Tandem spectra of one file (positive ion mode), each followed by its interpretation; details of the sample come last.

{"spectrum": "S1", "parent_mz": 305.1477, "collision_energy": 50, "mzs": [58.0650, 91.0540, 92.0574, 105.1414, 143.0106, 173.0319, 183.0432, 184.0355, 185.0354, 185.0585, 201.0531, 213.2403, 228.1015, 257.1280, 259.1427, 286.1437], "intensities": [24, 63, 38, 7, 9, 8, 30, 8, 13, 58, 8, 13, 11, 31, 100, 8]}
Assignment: Mass differences fit CH2O2 to 259.1427. Fragments with one fitting formula: 91.0540 C7H7+, 58.0650 C3H8N+. Possible markers: 91.0540 (benzyl or tropylium). No formula scored well. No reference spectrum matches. Observed at 491 s.

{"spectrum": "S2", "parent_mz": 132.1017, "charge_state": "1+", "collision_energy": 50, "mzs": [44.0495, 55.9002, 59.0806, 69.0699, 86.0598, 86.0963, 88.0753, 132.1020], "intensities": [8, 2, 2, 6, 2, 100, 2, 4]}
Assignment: Likely Leucine, CC(C)CC(N)C(=O)O or a close isomer (C6H13NO2, [M+H]+). Observed at 491 s.
Possible structures for C6H13NO2 [M+H]+ (probability): 82% Leucine, CC(C)CC(N)C(=O)O; 18% something else
Fragment ions: 44.0495 = C2H6N+ (C4H8O2 lost); 69.0699 = C5H9+ (CH5NO2 lost); 86.0963 = C5H12N+ (CH2O2 lost); 132.1020 = precursor

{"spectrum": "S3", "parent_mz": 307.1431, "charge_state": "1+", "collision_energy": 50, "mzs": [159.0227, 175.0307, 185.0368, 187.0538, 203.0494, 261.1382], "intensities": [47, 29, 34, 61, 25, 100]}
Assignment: Mass differences fit CH2O2 to 261.1382. Candidate ion formulas, none certain: C19H19N2O2+, score 0.50. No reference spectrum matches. Observed at 491 s.

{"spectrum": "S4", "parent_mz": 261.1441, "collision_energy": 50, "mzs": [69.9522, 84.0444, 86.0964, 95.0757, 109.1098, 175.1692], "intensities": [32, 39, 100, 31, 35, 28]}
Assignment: Best ion formula, uncertain: C11H21N2O5+. The spectrum may be mixed. Observed at 492 s.
Possible structures for C11H20N2O5 [M+H]+ (probability): 13% gamma-Glutamylleucine, CC(C)CC(NC(=O)CCC(N)C(=O)O)C(=O)O; 3% gamma-Glu-Ile, CCC(C)C(NC(=O)CCC(N)C(=O)O)C(=O)O; 84% something else
Fragment ions: 84.0444 = C4H6NO+; 86.0964 = C5H12N+

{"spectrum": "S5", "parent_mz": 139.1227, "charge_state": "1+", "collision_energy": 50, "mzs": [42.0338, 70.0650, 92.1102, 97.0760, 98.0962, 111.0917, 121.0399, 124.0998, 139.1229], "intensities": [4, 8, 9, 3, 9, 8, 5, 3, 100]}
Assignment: Ion formula C8H15N2+; adduct and structure open. Observed at 492 s.
Fragment ions: 42.0338 = C2H4N+ (C6H11N lost); 70.0650 = C4H8N+ (C4H7N lost); 97.0760 = C5H9N2+ (C3H6 lost); 98.0962 = C6H12N+ (C2H3N lost); 111.0917 = C6H11N2+ (C2H4 lost); 139.1229 = precursor

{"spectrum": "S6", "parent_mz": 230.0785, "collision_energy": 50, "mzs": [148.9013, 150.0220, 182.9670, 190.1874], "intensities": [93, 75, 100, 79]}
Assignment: Ion formula C8H17KNO4+; adduct and structure open. This ion alone may not settle the call. Some main peaks are unassigned, so the spectrum may be mixed. Observed at 492 s.

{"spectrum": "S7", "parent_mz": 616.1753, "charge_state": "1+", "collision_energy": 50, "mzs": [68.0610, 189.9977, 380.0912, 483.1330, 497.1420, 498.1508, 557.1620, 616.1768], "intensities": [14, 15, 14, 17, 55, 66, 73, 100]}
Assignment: Candidate ion formulas, none certain: C24H36NNaO14P+, score 0.20. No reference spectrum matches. Observed at 493 s.

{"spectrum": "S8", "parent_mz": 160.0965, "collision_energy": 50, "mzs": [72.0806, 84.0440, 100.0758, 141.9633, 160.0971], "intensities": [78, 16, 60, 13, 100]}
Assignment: C7H14NO3+; most likely C7H13NO3 as [M+H]+. No structure assigned. The spectrum may be mixed. Observed at 493 s.
Fragment ions: 72.0806 = C4H10N+ (C3H4O3 lost); 84.0440 = C4H6NO+ (C3H8O2 lost); 100.0758 = C5H10NO+ (C2H4O2 lost); 160.0971 = precursor

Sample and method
Instrument: Thermo Orbitrap Exploris 240
Run type: pooled QC
This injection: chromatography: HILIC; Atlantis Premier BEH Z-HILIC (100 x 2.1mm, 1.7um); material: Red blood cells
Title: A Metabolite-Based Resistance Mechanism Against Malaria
